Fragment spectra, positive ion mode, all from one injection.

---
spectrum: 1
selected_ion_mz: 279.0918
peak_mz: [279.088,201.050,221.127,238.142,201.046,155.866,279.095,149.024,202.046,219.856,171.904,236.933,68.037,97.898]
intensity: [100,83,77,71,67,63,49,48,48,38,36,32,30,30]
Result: Ion formula C18H16OP+; adduct and structure open. This scan alone may not settle the call. Some main peaks are unassigned, so the spectrum may be mixed. Retention time: 7.8 min. CE 10.

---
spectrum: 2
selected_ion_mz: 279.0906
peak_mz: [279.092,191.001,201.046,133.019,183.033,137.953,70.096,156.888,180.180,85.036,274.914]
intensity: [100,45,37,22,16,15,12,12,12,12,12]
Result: Best ion formula, uncertain: C18H16OP+. Retention time: 8.0 min. CE 10.

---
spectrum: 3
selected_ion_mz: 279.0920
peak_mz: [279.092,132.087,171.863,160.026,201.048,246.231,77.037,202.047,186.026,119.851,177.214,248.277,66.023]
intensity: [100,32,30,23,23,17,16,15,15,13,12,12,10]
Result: Ion formula C18H16OP+; adduct and structure open. This scan alone may not settle the call. Some main peaks are unassigned, so the spectrum may be mixed. Retention time: 7.9 min. CE 10.

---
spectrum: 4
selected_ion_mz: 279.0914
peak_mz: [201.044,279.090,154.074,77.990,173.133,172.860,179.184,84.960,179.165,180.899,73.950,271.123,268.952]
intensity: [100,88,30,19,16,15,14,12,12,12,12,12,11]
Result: Best ion formula, uncertain: C18H16OP+. Some main peaks are unassigned, so the spectrum may be mixed. Retention time: 7.7 min. CE 10.

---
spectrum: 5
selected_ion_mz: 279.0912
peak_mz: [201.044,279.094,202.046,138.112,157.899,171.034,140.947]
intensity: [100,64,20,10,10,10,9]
label: ["C12H10OP+ (C6H6 lost)","C18H16OP+ (precursor)",null,null,null,null,null]
Result: [M+H]+ of C18H15OP; a weak lead is Triphenylphosphine oxide, O=P(c1ccccc1)(c1ccccc1)c1ccccc1 or something close to it. Retention time: 8.1 min. CE 10.
Ranked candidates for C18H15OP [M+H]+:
- Triphenylphosphine oxide, O=P(c1ccccc1)(c1ccccc1)c1ccccc1 (0.36)
- none of these (0.64)

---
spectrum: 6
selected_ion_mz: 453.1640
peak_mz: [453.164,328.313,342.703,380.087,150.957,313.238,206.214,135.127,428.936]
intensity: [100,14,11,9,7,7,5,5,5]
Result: Best ion formula, uncertain: C24H30KO6+. This ion alone may not settle the call. Retention time: 7.9 min. CE 10.

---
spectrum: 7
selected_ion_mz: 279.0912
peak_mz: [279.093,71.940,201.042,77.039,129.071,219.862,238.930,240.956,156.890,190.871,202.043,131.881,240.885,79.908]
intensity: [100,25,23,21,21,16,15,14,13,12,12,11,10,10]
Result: Best ion formula, uncertain: C18H16OP+. Retention time: 7.6 min. CE 10.

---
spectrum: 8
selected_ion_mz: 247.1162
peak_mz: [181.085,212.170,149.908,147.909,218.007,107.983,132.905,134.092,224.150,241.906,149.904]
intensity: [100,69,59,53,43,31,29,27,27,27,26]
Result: Ion formula C11H19O6+; adduct and structure open. This scan alone may not settle the call. Some main peaks are unassigned, so the spectrum may be mixed. Retention time: 7.9 min. CE 10.

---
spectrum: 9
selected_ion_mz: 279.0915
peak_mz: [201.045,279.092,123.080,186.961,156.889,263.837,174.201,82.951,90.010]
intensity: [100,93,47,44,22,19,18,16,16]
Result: Tentatively Triphenylphosphine oxide, O=P(c1ccccc1)(c1ccccc1)c1ccccc1 (C18H15OP, [M+H]+). Retention time: 7.7 min. CE 10.

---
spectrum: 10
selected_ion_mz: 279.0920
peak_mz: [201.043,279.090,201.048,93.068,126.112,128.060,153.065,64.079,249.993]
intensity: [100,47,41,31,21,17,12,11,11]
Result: Best ion formula, uncertain: C18H16OP+. Some main peaks are unassigned, so the spectrum may be mixed. Retention time: 7.6 min. CE 10.

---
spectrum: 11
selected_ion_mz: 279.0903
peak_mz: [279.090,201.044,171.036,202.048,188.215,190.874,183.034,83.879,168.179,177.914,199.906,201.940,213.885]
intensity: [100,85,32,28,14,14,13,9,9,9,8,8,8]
label: ["C18H16OP+ (precursor)","C12H10OP+ (C6H6 lost)",null,null,null,null,null,null,null,null,null,null,null]
Result: [M+H]+ of C18H15OP; a weak lead is Triphenylphosphine oxide, O=P(c1ccccc1)(c1ccccc1)c1ccccc1 or something close to it. Retention time: 7.8 min. CE 10.
Ranked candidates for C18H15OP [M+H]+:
- Triphenylphosphine oxide, O=P(c1ccccc1)(c1ccccc1)c1ccccc1 (0.35)
- none of these (0.65)

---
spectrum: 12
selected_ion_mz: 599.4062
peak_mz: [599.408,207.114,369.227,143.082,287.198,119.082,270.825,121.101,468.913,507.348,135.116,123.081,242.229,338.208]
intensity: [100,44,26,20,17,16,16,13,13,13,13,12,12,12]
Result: No confident formula. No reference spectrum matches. Retention time: 7.6 min. CE 10.

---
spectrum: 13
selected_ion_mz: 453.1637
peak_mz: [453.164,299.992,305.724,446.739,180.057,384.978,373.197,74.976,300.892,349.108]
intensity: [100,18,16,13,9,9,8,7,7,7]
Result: Best ion formula, uncertain: C24H30KO6+. This ion alone may not settle the call. Retention time: 7.9 min. CE 10.

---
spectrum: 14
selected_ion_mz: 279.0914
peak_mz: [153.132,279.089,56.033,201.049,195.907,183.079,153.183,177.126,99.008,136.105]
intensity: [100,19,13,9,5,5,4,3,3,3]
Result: Best ion formula, uncertain: C18H16OP+. This scan alone may not settle the call. Some main peaks are unassigned, so the spectrum may be mixed. Retention time: 7.7 min. CE 10.

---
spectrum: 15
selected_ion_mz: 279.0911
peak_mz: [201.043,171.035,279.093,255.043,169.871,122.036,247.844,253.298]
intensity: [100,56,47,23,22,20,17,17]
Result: Best ion formula, uncertain: C18H16OP+. This scan alone may not settle the call. Some main peaks are unassigned, so the spectrum may be mixed. Retention time: 7.8 min. CE 10.

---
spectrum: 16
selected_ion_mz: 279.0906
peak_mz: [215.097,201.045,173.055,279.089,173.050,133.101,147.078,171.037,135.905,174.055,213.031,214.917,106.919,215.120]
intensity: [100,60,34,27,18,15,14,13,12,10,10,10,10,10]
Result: Best ion formula, uncertain: C18H16OP+. Retention time: 8.0 min. CE 10.

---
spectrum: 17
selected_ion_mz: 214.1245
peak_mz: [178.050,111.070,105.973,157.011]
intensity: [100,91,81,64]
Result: Ion formula C11H20NOS+; adduct and structure open. This scan alone may not settle the call. Retention time: 7.7 min. CE 10.

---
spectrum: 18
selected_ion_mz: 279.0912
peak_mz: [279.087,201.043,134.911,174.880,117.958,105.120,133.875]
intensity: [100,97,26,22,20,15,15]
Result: Best ion formula, uncertain: C18H16OP+. Some main peaks are unassigned, so the spectrum may be mixed. Retention time: 7.6 min. CE 10.

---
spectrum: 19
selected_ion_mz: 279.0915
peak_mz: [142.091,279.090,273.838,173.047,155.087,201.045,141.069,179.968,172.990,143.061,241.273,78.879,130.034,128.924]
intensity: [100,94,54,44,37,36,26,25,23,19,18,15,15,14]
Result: Precursor loses C6H6 to 201.045. No confident formula. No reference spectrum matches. Retention time: 7.7 min. CE 10.

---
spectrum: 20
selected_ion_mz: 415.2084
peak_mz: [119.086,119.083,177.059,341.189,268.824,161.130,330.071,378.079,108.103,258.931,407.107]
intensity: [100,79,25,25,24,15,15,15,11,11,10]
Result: Best ion formula, uncertain: C24H31O6+. This scan alone may not settle the call. Some main peaks are unassigned, so the spectrum may be mixed. Retention time: 7.9 min. CE 10.

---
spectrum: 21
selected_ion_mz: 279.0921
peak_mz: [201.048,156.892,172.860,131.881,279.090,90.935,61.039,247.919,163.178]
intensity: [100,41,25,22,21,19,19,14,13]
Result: Best ion formula, uncertain: C18H16OP+. Some main peaks are unassigned, so the spectrum may be mixed. Retention time: 7.6 min. CE 10.

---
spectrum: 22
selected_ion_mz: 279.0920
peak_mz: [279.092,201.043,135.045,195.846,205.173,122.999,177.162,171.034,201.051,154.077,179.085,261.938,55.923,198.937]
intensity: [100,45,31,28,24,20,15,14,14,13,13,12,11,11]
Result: Best ion formula, uncertain: C18H16OP+. Some main peaks are unassigned, so the spectrum may be mixed. Retention time: 7.9 min. CE 10.

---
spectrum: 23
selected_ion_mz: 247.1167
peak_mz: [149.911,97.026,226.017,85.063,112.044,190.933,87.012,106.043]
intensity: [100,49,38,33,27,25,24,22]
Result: Ion formula C11H19O6+; adduct and structure open. This scan alone may not settle the call. Some main peaks are unassigned, so the spectrum may be mixed. Retention time: 7.9 min. CE 10.

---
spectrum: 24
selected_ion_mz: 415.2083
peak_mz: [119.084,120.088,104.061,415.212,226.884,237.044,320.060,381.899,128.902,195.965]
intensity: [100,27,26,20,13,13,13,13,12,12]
label: ["C9H11+",null,"C8H8+•","C24H31O6+ (precursor)",null,null,null,null,null,null]
Result: Best ion formula, uncertain: C24H31O6+. This scan alone may not settle the call. Retention time: 7.9 min. CE 10.

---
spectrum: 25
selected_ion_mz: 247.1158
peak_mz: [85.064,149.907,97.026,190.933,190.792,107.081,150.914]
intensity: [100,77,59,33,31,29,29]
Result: Ion formula C11H19O6+; adduct and structure open. This scan alone may not settle the call. Some main peaks are unassigned, so the spectrum may be mixed. Retention time: 7.9 min. CE 10.

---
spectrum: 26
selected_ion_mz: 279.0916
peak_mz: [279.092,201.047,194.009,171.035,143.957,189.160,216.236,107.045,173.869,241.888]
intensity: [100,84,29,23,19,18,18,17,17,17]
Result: Best ion formula, uncertain: C18H16OP+. Retention time: 7.6 min. CE 10.

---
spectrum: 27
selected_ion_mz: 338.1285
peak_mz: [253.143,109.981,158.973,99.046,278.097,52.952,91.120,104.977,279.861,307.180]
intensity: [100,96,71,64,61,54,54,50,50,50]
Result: Likely multiply charged ion. This ion alone may not settle the call. Retention time: 8.0 min. CE 10.

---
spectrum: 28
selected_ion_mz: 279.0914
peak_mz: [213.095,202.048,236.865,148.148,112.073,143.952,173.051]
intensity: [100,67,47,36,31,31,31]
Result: Ion formula C18H16OP+; adduct and structure open. This scan alone may not settle the call. Some main peaks are unassigned, so the spectrum may be mixed. Retention time: 7.8 min. CE 10.

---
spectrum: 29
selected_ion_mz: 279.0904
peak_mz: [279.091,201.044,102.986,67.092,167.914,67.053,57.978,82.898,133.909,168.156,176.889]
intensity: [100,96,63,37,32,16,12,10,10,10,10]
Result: Ion formula C18H16OP+; adduct and structure open. This scan alone may not settle the call. Some main peaks are unassigned, so the spectrum may be mixed. Retention time: 8.0 min. CE 10.

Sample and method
MS platform: Waters SYNAPT G2-S
